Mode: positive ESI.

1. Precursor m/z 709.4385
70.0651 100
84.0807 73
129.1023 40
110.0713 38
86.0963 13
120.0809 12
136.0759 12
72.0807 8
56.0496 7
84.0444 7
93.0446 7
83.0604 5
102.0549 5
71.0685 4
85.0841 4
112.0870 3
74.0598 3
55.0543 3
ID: Fragments with one fitting formula: 136.0759 C8H10NO+, 129.1023 C6H13N2O+, 120.0809 C8H10N+, 110.0713 C5H8N3+, 102.0549 C4H8NO2+, 93.0446 C5H5N2+, 86.0963 C5H12N+, 84.0807 C5H10N+, 84.0444 C4H6NO+, 83.0604 C4H7N2+, 72.0807 C4H10N+, 70.0651 C4H8N+, 56.0496 C3H6N+. Formula candidates: C36H61N4O10+, score 0.09. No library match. Retention 3.8 min.

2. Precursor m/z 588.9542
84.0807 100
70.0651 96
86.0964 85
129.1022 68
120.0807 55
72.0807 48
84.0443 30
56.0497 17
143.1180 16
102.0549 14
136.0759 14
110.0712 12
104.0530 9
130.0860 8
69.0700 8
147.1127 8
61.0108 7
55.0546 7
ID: Fragments with one fitting formula: 147.1127 C6H15N2O2+, 143.1180 C7H15N2O+, 136.0759 C8H10NO+, 130.0860 C6H12NO2+, 129.1022 C6H13N2O+, 120.0807 C8H10N+, 110.0712 C5H8N3+, 102.0549 C4H8NO2+, 86.0964 C5H12N+, 84.0807 C5H10N+, 84.0443 C4H6NO+, 72.0807 C4H10N+, 70.0651 C4H8N+, 69.0700 C5H9+, 56.0497 C3H6N+, 55.0546 C4H7+. Formula: undetermined. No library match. Retention 3.9 min.

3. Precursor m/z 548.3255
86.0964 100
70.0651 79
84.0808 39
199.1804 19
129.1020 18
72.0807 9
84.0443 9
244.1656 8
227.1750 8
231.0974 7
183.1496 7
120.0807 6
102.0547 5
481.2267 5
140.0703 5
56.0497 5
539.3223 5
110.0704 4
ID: Fragments with one fitting formula: 129.1020 C6H13N2O+, 120.0807 C8H10N+, 102.0547 C4H8NO2+, 86.0964 C5H12N+, 84.0808 C5H10N+, 84.0443 C4H6NO+, 72.0807 C4H10N+, 70.0651 C4H8N+. Formula: undetermined. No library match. Retention 3.9 min.

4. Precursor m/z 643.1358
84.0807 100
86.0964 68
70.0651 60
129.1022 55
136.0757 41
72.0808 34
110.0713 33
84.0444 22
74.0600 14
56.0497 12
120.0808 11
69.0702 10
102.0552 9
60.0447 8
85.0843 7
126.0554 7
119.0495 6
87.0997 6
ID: Fragments with one fitting formula: 136.0757 C8H10NO+, 129.1022 C6H13N2O+, 126.0554 C6H8NO2+, 120.0808 C8H10N+, 110.0713 C5H8N3+, 102.0552 C4H8NO2+, 86.0964 C5H12N+, 84.0807 C5H10N+, 84.0444 C4H6NO+, 74.0600 C3H8NO+, 72.0808 C4H10N+, 70.0651 C4H8N+, 69.0702 C5H9+, 60.0447 C2H6NO+, 56.0497 C3H6N+. Formula: undetermined. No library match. Retention 3.9 min.

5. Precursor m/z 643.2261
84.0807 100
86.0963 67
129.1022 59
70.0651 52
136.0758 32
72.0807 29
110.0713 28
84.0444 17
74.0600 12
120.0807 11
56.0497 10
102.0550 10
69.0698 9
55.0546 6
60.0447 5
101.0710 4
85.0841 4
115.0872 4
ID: Fragments with one fitting formula: 136.0758 C8H10NO+, 129.1022 C6H13N2O+, 120.0807 C8H10N+, 110.0713 C5H8N3+, 102.0550 C4H8NO2+, 86.0963 C5H12N+, 84.0807 C5H10N+, 84.0444 C4H6NO+, 74.0600 C3H8NO+, 72.0807 C4H10N+, 70.0651 C4H8N+, 69.0698 C5H9+, 60.0447 C2H6NO+, 56.0497 C3H6N+, 55.0546 C4H7+. Formula: undetermined. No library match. Retention 3.9 min.

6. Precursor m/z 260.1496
139.1118 100 C9H15O+
179.1066 64 C11H15O2+ (loss of CH7NO3)
119.0856 59 C9H11+
225.1120 56 C12H17O4+ (loss of H2O + NH3)
85.0284 34 C4H5O2+
165.0911 33 C10H13O2+ (loss of C2H9NO3)
122.0271 27
83.0490 23 C5H7O+
243.1231 20 C12H19O5+ (loss of NH3)
161.0963 19 C11H13O+ (loss of CH9NO4)
137.0961 19 C9H13O+
207.1007 17 C12H15O3+ (loss of 2 H2O + NH3)
133.1013 13 C10H13+
79.0541 12 C6H7+
93.0698 11 C7H9+
113.0594 9 C6H9O2+
189.0908 9 C12H13O2+ (loss of H9NO3)
71.0855 8 C5H11+
ID: Tentative composition C12H22NO5+. Retention 4.1 min.

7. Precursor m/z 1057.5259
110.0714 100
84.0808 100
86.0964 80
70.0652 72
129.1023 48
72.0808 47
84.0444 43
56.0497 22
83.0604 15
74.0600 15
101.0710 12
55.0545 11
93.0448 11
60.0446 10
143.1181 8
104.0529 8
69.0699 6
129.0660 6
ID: Fragments with one fitting formula: 143.1181 C7H15N2O+, 129.1023 C6H13N2O+, 129.0660 C5H9N2O2+, 110.0714 C5H8N3+, 101.0710 C4H9N2O+, 93.0448 C5H5N2+, 86.0964 C5H12N+, 84.0808 C5H10N+, 84.0444 C4H6NO+, 83.0604 C4H7N2+, 74.0600 C3H8NO+, 72.0808 C4H10N+, 70.0652 C4H8N+, 69.0699 C5H9+, 60.0446 C2H6NO+, 56.0497 C3H6N+, 55.0545 C4H7+. Formula: undetermined. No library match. Retention 4.1 min.

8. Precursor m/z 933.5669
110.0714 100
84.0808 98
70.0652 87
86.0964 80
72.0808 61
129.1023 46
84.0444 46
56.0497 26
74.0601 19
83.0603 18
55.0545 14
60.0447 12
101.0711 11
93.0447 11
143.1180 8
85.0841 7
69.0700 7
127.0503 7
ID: Fragments with one fitting formula: 143.1180 C7H15N2O+, 129.1023 C6H13N2O+, 127.0503 C5H7N2O2+, 110.0714 C5H8N3+, 101.0711 C4H9N2O+, 93.0447 C5H5N2+, 86.0964 C5H12N+, 84.0808 C5H10N+, 84.0444 C4H6NO+, 83.0603 C4H7N2+, 74.0601 C3H8NO+, 72.0808 C4H10N+, 70.0652 C4H8N+, 69.0700 C5H9+, 60.0447 C2H6NO+, 56.0497 C3H6N+, 55.0545 C4H7+. Formula: undetermined. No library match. Retention 4.2 min.

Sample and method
Organism or sample type: Mus musculus
MS platform: Q Exactive
Study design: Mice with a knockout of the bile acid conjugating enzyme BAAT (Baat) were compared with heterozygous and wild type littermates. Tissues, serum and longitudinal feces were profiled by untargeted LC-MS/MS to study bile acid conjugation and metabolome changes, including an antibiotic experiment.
Sample metadata: extract: 70% methanol; material: ileum
Title: BAAT knockout mouse metabolome
Accession: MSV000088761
